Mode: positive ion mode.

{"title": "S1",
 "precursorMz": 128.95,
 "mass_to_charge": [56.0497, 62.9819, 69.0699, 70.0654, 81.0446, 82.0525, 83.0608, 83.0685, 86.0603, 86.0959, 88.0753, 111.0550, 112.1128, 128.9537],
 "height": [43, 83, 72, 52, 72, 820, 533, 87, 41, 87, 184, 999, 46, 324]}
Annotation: No confident formula. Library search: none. RT 9.9 min.

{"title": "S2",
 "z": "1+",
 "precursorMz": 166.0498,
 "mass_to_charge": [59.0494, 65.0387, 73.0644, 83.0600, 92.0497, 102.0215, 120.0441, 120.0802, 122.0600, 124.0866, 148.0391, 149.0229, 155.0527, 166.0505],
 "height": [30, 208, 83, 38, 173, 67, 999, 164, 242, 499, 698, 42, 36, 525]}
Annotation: By mass alone: 148.0391 C8H6NO2+, 122.0600 C7H8NO+, 120.0441 C7H6NO+, 92.0497 C6H6N+, 65.0387 C5H5+. No confident formula. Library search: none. RT 10.4 min.

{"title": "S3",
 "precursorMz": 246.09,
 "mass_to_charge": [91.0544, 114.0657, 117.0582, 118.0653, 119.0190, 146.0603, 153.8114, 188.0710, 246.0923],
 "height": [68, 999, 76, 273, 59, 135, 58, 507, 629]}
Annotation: By mass alone: 118.0653 C8H8N+, 91.0544 C7H7+. No confident formula. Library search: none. RT 10.5 min.

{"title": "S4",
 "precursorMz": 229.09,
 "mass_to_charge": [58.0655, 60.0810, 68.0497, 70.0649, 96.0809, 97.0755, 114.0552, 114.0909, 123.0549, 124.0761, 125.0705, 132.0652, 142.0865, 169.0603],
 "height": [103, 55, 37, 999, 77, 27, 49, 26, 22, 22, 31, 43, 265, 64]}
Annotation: No confident formula. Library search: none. RT 10.7 min.

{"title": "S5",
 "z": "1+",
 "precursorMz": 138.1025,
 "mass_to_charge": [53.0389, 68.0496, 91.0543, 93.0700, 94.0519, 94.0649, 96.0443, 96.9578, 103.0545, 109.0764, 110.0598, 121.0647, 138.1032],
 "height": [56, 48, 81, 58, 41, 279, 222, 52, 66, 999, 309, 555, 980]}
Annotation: By mass alone: 109.0764 C6H9N2+, 94.0649 C6H8N+, 93.0700 C7H9+, 91.0543 C7H7+, 53.0389 C4H5+. No confident formula. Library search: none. RT 10.8 min.

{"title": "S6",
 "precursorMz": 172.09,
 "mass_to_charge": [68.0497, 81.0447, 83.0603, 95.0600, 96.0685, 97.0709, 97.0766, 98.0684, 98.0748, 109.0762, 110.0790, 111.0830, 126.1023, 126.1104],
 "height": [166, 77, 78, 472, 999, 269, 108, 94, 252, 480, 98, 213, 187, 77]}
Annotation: By mass alone: 126.1023 C6H12N3+, 109.0762 C6H9N2+, 97.0766 C5H9N2+, 95.0600 C5H7N2+, 83.0603 C4H7N2+, 81.0447 C4H5N2+, 68.0497 C4H6N+. No confident formula. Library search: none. RT 11.0 min.

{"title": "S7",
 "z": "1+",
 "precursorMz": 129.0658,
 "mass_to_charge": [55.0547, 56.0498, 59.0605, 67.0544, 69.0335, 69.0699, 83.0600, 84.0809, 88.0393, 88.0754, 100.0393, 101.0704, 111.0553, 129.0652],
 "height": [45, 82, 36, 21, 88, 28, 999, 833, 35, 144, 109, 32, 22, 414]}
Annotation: By mass alone: 100.0393 C4H6NO2+, 83.0600 C4H7N2+, 69.0335 C4H5O+, 56.0498 C3H6N+. No confident formula. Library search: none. RT 11.2 min.

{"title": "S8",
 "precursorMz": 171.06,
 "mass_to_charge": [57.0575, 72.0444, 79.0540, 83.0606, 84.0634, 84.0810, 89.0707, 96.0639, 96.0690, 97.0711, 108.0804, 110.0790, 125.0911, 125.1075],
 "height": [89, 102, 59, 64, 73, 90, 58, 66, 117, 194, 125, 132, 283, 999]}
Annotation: By mass alone: 108.0804 C7H10N+, 84.0810 C5H10N+, 83.0606 C4H7N2+, 79.0540 C6H7+, 72.0444 C3H6NO+. No confident formula. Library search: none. RT 11.3 min.

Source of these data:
Organism: Homo sapiens
MS platform: Q Exactive
Study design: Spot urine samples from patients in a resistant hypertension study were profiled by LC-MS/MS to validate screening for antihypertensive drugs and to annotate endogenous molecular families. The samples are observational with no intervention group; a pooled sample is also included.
Preparation in this study: Urine (5 uL) extracted in chloroform/methanol/water (1:3:1) at 4 C, centrifuged; pHILIC (ZIC-pHILIC) LC, Q Exactive Orbitrap, positive mode Top5/Top10 MS/MS.
Extract: chloroform/methanol/water (1:3:1)
Clinical group: resistant hypertension patients
Method: pHILIC, Q Exactive, positive mode MS/MS
Smoking: NonSmoker
Material: urine
Project: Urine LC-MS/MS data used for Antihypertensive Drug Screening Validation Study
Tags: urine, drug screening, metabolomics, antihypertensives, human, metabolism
